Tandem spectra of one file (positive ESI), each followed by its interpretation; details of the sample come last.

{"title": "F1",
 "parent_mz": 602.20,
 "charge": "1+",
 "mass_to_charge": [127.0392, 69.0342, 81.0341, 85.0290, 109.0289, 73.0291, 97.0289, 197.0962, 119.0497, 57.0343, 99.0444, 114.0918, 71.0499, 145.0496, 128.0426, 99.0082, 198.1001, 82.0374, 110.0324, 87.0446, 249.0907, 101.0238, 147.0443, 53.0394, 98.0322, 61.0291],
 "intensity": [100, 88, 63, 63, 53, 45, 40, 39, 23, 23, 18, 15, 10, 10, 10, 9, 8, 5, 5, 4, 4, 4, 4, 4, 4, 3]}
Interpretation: By mass alone: 145.0496 C6H9O4+, 127.0392 C6H7O3+, 114.0918 C6H12NO+, 109.0289 C6H5O2+, 99.0444 C5H7O2+, 99.0082 C4H3O3+, 97.0289 C5H5O2+, 85.0290 C4H5O2+, 81.0341 C5H5O+. Formula: undetermined. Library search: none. tR 2.7 min.

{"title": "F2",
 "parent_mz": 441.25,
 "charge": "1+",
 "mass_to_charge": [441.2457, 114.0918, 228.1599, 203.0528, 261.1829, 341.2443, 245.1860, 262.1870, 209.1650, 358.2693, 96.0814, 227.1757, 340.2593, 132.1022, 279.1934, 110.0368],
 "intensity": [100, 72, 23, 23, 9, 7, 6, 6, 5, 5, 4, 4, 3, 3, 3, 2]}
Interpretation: By mass alone: 114.0918 C6H12NO+, 96.0814 C6H10N+. Formula: undetermined. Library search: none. tR 2.7 min.

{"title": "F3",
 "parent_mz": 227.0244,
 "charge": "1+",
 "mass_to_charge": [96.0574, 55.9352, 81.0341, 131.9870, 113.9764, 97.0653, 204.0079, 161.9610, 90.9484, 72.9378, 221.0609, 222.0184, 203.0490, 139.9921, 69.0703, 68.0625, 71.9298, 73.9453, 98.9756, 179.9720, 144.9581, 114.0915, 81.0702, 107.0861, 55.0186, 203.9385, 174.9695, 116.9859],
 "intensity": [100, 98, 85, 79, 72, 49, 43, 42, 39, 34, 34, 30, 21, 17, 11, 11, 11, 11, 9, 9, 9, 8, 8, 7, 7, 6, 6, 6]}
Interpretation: Likely iron adduct ion: FeC8H13NO3+. tR 2.7 min.

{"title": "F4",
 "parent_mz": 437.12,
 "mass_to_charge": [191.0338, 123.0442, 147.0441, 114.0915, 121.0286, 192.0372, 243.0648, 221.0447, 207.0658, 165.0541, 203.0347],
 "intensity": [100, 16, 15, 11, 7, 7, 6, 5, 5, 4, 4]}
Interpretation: By mass alone: 123.0442 C7H7O2+, 114.0915 C6H12NO+. Formula: undetermined. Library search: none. tR 2.7 min.

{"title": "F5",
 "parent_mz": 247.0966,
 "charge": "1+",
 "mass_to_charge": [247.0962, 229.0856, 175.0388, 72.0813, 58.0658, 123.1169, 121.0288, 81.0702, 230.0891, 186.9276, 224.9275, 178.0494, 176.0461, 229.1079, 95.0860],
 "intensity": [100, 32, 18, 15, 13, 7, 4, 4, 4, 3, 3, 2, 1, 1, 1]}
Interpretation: By mass alone: 81.0702 C6H9+, 72.0813 C4H10N+. Formula: undetermined. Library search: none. tR 2.8 min.

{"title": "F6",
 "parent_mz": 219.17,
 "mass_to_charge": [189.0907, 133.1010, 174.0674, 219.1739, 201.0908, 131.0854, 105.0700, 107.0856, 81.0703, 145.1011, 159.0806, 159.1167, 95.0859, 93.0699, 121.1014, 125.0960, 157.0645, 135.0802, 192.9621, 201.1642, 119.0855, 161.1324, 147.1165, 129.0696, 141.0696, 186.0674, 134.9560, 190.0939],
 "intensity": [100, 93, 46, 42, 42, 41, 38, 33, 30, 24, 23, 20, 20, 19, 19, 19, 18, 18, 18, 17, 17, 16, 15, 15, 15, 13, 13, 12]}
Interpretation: By mass alone: 125.0960 C8H13O+. Formula: undetermined. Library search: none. tR 2.8 min.

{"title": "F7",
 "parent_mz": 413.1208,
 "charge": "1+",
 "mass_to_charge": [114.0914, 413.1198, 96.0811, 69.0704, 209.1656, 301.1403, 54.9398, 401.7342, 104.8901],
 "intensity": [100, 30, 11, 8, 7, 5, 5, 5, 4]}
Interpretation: By mass alone: 114.0914 C6H12NO+, 96.0811 C6H10N+, 69.0704 C5H9+. Formula: undetermined. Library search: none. tR 2.8 min.

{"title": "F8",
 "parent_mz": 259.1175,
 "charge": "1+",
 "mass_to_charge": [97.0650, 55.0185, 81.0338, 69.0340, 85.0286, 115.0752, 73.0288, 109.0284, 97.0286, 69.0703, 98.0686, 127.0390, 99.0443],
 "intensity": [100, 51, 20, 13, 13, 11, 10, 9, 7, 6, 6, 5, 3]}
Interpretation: By mass alone: 115.0752 C6H11O2+, 109.0284 C6H5O2+, 97.0650 C6H9O+, 97.0286 C5H5O2+, 85.0286 C4H5O2+, 81.0338 C5H5O+, 73.0288 C3H5O2+, 69.0703 C5H9+, 69.0340 C4H5O+. Formula: undetermined. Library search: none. tR 2.8 min.

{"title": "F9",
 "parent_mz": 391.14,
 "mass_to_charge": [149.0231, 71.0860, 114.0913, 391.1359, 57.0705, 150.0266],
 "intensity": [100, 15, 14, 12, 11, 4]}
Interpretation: By mass alone: 149.0231 C8H5O3+, 114.0913 C6H12NO+, 71.0860 C5H11+. Formula: undetermined. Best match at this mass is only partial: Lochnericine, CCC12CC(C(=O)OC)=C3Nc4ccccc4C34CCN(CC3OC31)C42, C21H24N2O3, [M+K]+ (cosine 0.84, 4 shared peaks). tR 2.8 min.

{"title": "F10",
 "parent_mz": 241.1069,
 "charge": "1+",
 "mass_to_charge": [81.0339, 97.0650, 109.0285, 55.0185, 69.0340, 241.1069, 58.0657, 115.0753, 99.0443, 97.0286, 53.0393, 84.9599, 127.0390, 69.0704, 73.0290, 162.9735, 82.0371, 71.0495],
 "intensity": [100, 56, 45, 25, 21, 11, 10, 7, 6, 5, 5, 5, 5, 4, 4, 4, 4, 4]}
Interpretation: By mass alone: 115.0753 C6H11O2+, 109.0285 C6H5O2+, 99.0443 C5H7O2+, 97.0650 C6H9O+, 97.0286 C5H5O2+, 81.0339 C5H5O+, 69.0340 C4H5O+, 58.0657 C3H8N+. Formula: undetermined. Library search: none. tR 2.8 min.

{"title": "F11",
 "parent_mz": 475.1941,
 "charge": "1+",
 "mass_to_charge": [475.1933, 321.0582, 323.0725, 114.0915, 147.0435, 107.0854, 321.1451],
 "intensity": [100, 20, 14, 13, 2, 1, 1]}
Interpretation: By mass alone: 114.0915 C6H12NO+, 107.0854 C8H11+. Formula: undetermined. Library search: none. tR 2.8 min.

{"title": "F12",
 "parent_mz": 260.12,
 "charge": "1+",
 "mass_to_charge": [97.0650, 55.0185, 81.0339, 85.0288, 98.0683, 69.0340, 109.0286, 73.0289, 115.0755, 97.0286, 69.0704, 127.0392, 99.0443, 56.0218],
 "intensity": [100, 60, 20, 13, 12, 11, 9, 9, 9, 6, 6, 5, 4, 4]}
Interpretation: Ion formula probably C12H19O6+. What was isolated is the M+1 isotope of that ion. tR 2.8 min.

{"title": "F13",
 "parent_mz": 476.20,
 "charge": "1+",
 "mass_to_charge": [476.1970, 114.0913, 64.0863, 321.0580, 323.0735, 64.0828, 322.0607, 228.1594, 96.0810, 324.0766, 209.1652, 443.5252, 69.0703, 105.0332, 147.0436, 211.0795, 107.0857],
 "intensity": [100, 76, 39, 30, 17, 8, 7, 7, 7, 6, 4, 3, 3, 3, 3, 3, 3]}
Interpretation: By mass alone: 114.0913 C6H12NO+, 96.0810 C6H10N+. Formula: undetermined. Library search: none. tR 2.8 min.

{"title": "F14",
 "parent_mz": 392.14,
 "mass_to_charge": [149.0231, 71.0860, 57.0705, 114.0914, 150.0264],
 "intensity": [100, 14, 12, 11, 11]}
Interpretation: By mass alone: 149.0231 C8H5O3+, 114.0914 C6H12NO+, 71.0860 C5H11+, 57.0705 C4H9+. Formula: undetermined. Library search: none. tR 2.8 min.

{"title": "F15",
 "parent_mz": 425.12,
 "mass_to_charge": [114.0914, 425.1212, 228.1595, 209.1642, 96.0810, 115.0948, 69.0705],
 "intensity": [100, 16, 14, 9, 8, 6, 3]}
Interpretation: By mass alone: 114.0914 C6H12NO+, 96.0810 C6H10N+. Formula: undetermined. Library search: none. tR 2.8 min.

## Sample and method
Organism: Euphorbiaceae
Instrument: Q-Exactive Plus
Preparation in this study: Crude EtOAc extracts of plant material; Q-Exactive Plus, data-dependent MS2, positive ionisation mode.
Method: Q-Exactive Plus, ddMS2, positive mode
Setting: New Caledonia
Extract: ethyl acetate
Material: plant crude extract
Data set: New Caledonian Euphorbiaceae part1
